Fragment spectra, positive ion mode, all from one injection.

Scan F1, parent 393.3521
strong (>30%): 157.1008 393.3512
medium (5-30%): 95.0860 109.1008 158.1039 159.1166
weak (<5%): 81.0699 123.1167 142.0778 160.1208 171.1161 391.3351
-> Tentative composition C29H45+. This scan alone may not settle the call. Confidence 0.84. RT 1023 s.
Peaks:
- m/z 393.3512 C29H45+ (precursor)
- m/z 171.1161 C13H15+
- m/z 159.1166 C12H15+
- m/z 157.1008 C12H13+
- m/z 123.1167 C9H15+
- m/z 109.1008 C8H13+
- m/z 95.0860 C7H11+
- m/z 81.0699 C6H9+

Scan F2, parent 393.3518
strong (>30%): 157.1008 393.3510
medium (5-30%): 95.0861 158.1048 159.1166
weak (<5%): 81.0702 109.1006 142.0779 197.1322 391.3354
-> Tentative composition C29H45+. This scan alone may not settle the call. Confidence 0.76. RT 1026 s.
Peaks:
- m/z 393.3510 C29H45+ (precursor)
- m/z 197.1322 C15H17+
- m/z 159.1166 C12H15+
- m/z 157.1008 C12H13+
- m/z 109.1006 C8H13+
- m/z 95.0861 C7H11+
- m/z 81.0702 C6H9+

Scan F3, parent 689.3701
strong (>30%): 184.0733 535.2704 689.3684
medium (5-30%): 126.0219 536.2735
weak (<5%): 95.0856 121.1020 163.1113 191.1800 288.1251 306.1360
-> By mass alone: 95.0856 C7H11+. No formula scored well. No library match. RT 1028 s.

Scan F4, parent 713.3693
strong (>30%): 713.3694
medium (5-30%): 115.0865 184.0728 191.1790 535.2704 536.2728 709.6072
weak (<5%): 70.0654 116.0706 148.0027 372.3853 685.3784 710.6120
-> By mass alone: 116.0706 C5H10NO2+, 115.0865 C5H11N2O+, 70.0654 C4H8N+. No formula scored well. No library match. RT 1033 s.

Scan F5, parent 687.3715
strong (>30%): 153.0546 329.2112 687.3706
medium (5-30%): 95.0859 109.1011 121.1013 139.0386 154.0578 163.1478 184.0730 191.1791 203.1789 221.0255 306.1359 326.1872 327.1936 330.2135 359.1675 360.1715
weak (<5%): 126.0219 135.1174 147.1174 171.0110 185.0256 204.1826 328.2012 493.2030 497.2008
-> By mass alone: 163.1478 C12H19+, 153.0546 C8H9O3+, 121.1013 C9H13+, 109.1011 C8H13+, 95.0859 C7H11+. No formula scored well. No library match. RT 1033 s.

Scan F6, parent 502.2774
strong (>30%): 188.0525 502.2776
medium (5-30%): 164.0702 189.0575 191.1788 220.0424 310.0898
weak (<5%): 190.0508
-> Ranked ion formulas (unconfirmed): C26H41NNaO7+, score 0.13. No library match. RT 1034 s.

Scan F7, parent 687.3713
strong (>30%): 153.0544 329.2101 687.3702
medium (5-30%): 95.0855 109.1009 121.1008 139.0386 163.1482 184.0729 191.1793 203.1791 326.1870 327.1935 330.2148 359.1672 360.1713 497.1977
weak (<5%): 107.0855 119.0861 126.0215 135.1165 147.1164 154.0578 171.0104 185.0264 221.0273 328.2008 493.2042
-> By mass alone: 163.1482 C12H19+, 153.0544 C8H9O3+, 147.1164 C11H15+, 139.0386 C7H7O3+, 135.1165 C10H15+, 121.1008 C9H13+, 109.1009 C8H13+, 107.0855 C8H11+, 95.0855 C7H11+. No formula scored well. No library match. RT 1034 s.

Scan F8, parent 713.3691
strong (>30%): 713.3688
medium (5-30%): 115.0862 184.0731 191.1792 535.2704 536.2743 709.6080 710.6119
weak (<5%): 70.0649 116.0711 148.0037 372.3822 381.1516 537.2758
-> By mass alone: 116.0711 C5H10NO2+, 115.0862 C5H11N2O+, 70.0649 C4H8N+. No formula scored well. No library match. RT 1034 s.

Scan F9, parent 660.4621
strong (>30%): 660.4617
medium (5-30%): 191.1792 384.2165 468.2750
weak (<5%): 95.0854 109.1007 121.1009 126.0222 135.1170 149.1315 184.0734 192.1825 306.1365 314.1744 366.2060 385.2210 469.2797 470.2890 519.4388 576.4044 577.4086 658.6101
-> Tentative composition C42H62NO5+. Confidence 0.63. RT 1041 s.
Peaks:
- m/z 660.4617 C42H62NO5+ (precursor)
- m/z 576.4044 C37H54NO4+ loss of C5H8O
- m/z 470.2890 C28H40NO5+
- m/z 469.2797 C28H39NO5+•
- m/z 468.2750 C28H38NO5+
- m/z 384.2165 C23H30NO4+
- m/z 366.2060 C23H28NO3+
- m/z 314.1744 C19H24NO3+
- m/z 149.1315 C11H17+
- m/z 135.1170 C10H15+
- m/z 121.1009 C9H13+
- m/z 109.1007 C8H13+
- m/z 95.0854 C7H11+

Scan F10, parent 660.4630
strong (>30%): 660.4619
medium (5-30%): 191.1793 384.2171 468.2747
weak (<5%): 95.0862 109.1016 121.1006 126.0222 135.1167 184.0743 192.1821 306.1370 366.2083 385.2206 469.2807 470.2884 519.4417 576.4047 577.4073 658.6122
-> Tentative composition C42H62NO5+. Confidence 0.63. RT 1043 s.
Peaks:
- m/z 660.4619 C42H62NO5+ (precursor)
- m/z 576.4047 C37H54NO4+ loss of C5H8O
- m/z 470.2884 C28H40NO5+
- m/z 469.2807 C28H39NO5+•
- m/z 468.2747 C28H38NO5+
- m/z 384.2171 C23H30NO4+
- m/z 184.0743 C12H10NO+
- m/z 135.1167 C10H15+
- m/z 121.1006 C9H13+
- m/z 109.1016 C8H13+

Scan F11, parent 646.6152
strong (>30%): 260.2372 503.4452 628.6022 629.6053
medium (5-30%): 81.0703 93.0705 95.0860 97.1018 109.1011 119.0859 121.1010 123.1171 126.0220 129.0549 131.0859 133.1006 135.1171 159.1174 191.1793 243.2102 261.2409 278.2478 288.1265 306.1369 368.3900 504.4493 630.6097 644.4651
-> Likely formula C42H79NO3 ([M+H]+, ion C42H80NO3+). Confidence 0.99. RT 1047 s.
Peaks:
- m/z 629.6053 C42H79NO2+•
- m/z 628.6022 C42H78NO2+ loss of H2O
- m/z 503.4452 C33H59O3+
- m/z 278.2478 C18H32NO+
- m/z 260.2372 C18H30N+
- m/z 243.2102 C18H27+
- m/z 135.1171 C10H15+
- m/z 133.1006 C10H13+
- m/z 131.0859 C10H11+
- m/z 129.0549 C6H9O3+
- m/z 123.1171 C9H15+
- m/z 121.1010 C9H13+
- m/z 119.0859 C9H11+
- m/z 109.1011 C8H13+
- m/z 97.1018 C7H13+
- m/z 95.0860 C7H11+
- m/z 93.0705 C7H9+
- m/z 81.0703 C6H9+

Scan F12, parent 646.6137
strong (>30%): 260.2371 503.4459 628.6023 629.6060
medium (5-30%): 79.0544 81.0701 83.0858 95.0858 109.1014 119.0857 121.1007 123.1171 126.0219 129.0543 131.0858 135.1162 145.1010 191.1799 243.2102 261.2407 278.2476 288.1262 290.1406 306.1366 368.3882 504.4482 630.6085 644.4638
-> Likely formula C42H79NO3 ([M+H]+, ion C42H80NO3+). Confidence 0.99. RT 1048 s.
Peaks:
- m/z 628.6023 C42H78NO2+ loss of H2O
- m/z 503.4459 C33H59O3+
- m/z 368.3882 C24H50NO+
- m/z 278.2476 C18H32NO+
- m/z 260.2371 C18H30N+
- m/z 243.2102 C18H27+
- m/z 145.1010 C11H13+
- m/z 135.1162 C10H15+
- m/z 131.0858 C10H11+
- m/z 129.0543 C6H9O3+
- m/z 123.1171 C9H15+
- m/z 121.1007 C9H13+
- m/z 119.0857 C9H11+
- m/z 109.1014 C8H13+
- m/z 95.0858 C7H11+
- m/z 83.0858 C6H11+
- m/z 81.0701 C6H9+
- m/z 79.0544 C6H7+

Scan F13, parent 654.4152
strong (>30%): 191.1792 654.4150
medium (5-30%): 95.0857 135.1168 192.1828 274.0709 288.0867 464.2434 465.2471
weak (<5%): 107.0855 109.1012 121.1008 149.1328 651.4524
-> By mass alone: 135.1168 C10H15+, 95.0857 C7H11+. Ranked ion formulas (unconfirmed): C42H56NO5+, score 0.29. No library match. RT 1058 s.

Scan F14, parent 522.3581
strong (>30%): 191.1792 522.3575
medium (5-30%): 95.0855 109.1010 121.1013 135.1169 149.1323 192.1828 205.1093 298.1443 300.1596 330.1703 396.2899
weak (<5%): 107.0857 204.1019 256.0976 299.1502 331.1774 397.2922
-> By mass alone: 149.1323 C11H17+, 135.1169 C10H15+, 121.1013 C9H13+, 109.1010 C8H13+, 107.0857 C8H11+, 95.0855 C7H11+. Ranked ion formulas (unconfirmed): C33H48NO4+, score 0.31. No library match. RT 1061 s.

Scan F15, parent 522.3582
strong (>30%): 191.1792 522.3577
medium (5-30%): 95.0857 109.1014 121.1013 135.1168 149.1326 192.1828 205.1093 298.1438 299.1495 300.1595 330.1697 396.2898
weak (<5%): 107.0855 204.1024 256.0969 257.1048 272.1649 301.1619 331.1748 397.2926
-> By mass alone: 149.1326 C11H17+, 135.1168 C10H15+, 121.1013 C9H13+, 109.1014 C8H13+, 107.0855 C8H11+, 95.0857 C7H11+. Ranked ion formulas (unconfirmed): C33H48NO4+, score 0.32. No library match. RT 1065 s.

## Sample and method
Source: Smenospongia (sponge)
Preparation in this study: Freeze-dried sponge tissue extracted in dichloromethane-methanol 1:1, resuspended in methanol; C18 reversed-phase UPLC, Bruker ImpactII Qq-TOF, positive ESI, data-dependent MS/MS.
Setting: Florida Keys
Extract: dichloromethane-methanol (1:1)
Method: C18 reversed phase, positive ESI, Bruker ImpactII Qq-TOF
Material: frozen sponge tissue
Dataset: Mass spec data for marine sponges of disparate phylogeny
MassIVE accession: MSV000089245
